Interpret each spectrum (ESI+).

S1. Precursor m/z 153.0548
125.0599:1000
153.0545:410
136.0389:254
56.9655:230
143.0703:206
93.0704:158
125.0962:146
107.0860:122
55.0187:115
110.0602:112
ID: Likely formula C8H8O3 ([M+H]+, ion C8H9O3+). This scan alone may not settle the call. (p = 0.81). RT 46 s.
Peak formulas, by exact mass: 55.0187 C3H3O+ loss of C5H6O2; 125.0599 C7H9O2+ loss of CO; 153.0545 precursor

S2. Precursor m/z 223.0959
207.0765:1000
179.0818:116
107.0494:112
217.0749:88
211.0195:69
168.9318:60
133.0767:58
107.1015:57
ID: By mass alone: 133.0767 C8H9N2+, 107.0494 C7H7O+. RT 86 s.

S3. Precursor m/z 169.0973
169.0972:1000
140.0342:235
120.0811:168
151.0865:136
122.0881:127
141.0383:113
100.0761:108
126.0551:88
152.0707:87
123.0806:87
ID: Ion formula probably C8H13N2O2+. (p = 0.70). RT 29 s.
Peak formulas, by exact mass: 100.0761 C5H10NO+ loss of C3H3NO; 126.0551 C6H8NO2+ loss of C2H5N; 151.0865 C8H11N2O+ loss of H2O; 152.0707 C8H10NO2+ loss of NH3; 169.0972 precursor

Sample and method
Species: Rattus norvegicus
MS platform: Q Exactive
Preparation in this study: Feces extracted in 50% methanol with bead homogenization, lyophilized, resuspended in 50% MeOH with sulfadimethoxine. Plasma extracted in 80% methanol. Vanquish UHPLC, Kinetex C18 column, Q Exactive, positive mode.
Treatment: prebiotic diet (GOS and polydextrose)
Time: time point 2
Strain: Sprague Dawley
Extract: methanol-water methanol-water (1:1)
Material: feces
Latitude and longitude as deposited: 42.06 N, 87.67 W
Method: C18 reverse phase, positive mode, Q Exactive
Title: ONR Primary - Stool and Plasma
